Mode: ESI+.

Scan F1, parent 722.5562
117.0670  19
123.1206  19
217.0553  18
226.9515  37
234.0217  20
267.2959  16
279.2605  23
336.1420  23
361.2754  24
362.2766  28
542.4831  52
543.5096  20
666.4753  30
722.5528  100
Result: Tentative composition C40H77NNaO8+. This ion alone may not settle the call. tR 653 s.

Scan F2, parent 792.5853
164.0062  11
184.0744  100
185.0771  14
265.1679  10 "C15H23NO3+•"
605.5421  11
609.5129  11
610.5302  13
666.4933  12 "C39H71O6P+•"
725.2288  11
725.5526  22
733.5213  14 "C43H74O7P+ (loss of C3H9N)"
735.5207  10 "C42H74NO7P+•"
789.5525  10
792.5923  20 "C46H83NO7P+ precursor"
Result: Tentatively the lipid PC O-38:6 (C46H82NO7P, [M+H]+). This scan alone may not settle the call. (p = 0.61). tR 612 s.

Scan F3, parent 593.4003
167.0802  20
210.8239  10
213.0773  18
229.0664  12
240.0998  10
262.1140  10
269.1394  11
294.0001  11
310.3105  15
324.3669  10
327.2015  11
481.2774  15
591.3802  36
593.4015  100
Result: The ion is C32H58NaO8+. This scan alone may not settle the call. tR 603 s.

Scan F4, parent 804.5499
146.9791  30
149.1302  19
184.0717  100
385.2834  15
413.2655  19 "C19H42O7P+"
447.3703  14
465.2401  22 "C25H38O6P+"
599.5043  19 "C39H67O4+"
621.4802  41
623.4988  27
745.4785  22 "C43H70O8P+ (loss of C3H9N)"
747.4841  20 "C42H70NO8P+•"
747.5206  18 "C43H74NO7P+•"
804.5510  25 "C46H79NO8P+ precursor"
Result: Probably PC 38:7, C46H78NO8P, as [M+H]+. (p = 0.75). tR 588 s.

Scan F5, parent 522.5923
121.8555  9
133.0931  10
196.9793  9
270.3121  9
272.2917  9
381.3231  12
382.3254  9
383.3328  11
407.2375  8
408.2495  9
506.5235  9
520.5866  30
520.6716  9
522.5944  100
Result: Tentative composition C36H76N+. This scan alone may not settle the call. tR 630 s.

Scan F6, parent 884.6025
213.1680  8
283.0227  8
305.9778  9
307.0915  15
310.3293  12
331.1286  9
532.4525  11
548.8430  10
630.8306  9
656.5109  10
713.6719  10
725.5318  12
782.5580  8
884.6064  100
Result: The ion is C46H87NNaO13+. This ion alone may not settle the call. tR 625 s.

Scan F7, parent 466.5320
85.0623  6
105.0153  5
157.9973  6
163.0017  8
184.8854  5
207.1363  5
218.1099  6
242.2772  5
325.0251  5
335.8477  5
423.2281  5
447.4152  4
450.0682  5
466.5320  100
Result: Tentative composition C32H68N+. This scan alone may not settle the call. tR 745 s.

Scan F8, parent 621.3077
199.1491  15 "C15H19+"
213.1633  26 "C16H21+"
223.0506  100
241.0658  15
271.2057  22 "C19H27O+"
279.1126  74
280.1190  14
377.0941  17
433.1468  19
453.1202  63 "C21H27O7P2+ (loss of C12H24)"
454.1198  23
509.1827  84 "C25H35O7P2+ (loss of C8H16)"
510.1895  43 "C25H36O7P2+•"
621.3080  15 "C33H51O7P2+ precursor"
Result: Likely formula C33H50O7P2 ([M+H]+, ion C33H51O7P2+). This scan alone may not settle the call. (p = 0.89). tR 580 s.
Ranked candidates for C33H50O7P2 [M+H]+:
  CC(C)(C)c1ccc(OP2OCC3(CO2)COP(=O)(Oc2ccc(C(C)(C)C)cc2C(C)(C)C)OC3)c(C(C)(C)C)c1 (36%)
  something else (64%)

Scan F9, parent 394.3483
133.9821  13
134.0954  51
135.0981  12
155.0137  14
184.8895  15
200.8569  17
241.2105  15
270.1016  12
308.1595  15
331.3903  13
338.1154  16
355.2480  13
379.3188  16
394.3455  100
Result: Tentative composition C28H44N+. The call may need more than this one scan. Some main peaks are unassigned, so the spectrum may be mixed. tR 631 s.

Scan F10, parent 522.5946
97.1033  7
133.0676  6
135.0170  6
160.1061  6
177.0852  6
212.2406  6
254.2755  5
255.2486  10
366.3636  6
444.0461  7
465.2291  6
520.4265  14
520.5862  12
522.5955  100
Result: Tentative composition C36H76N+. This scan alone may not settle the call. tR 597 s.

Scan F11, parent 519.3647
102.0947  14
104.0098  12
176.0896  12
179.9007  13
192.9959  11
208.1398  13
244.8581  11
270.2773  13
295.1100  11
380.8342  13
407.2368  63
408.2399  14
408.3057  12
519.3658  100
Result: Formula: undetermined. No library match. tR 620 s.

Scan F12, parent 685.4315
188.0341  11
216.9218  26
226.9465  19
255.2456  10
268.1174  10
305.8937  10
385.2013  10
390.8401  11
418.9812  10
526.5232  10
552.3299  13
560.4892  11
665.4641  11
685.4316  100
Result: Tentative composition C42H63NaO4P+. This ion alone may not settle the call. tR 752 s.

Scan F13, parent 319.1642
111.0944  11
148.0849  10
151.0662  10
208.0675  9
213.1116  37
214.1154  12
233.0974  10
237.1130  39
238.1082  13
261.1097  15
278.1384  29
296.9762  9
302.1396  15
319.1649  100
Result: Formula candidates: C17H23N2O4+, score 0.61. If C17H23N2O4+: fragment formulas: 302.1396 C17H20NO4+, 278.1384 C15H20NO4+, 238.1082 C12H16NO4+, 237.1130 C13H17O4+, 213.1116 C11H17O4+. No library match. tR 793 s.

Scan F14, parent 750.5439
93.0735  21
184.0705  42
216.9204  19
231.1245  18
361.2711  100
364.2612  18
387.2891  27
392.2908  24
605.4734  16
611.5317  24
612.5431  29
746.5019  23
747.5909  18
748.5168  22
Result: Tentative composition C43H77NO7P+. tR 790 s.

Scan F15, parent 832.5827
133.0883  7
146.9769  9
165.1637  8 "C12H21+"
184.0718  100
185.0745  15
254.2470  9 "C16H32NO+"
264.2639  13
474.4634  10 "C32H60NO+"
492.4726  17
766.5752  9 "C44H81NO7P+ (loss of C4H2O)"
771.4799  9
772.4982  8
773.5245  12
832.5855  13 "C48H83NO8P+ precursor"
Result: Probably PC 40:7, C48H82NO8P, as [M+H]+. (p = 0.75). tR 572 s.

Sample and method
Species: Homo sapiens
Acquired on: maXis
Material: sputum
Method: C18 reversed-phase, positive ESI, maXis qTOF
Project: Cross Sectional CF Sputum Samples
Tags: cystic fibrosis, sputum
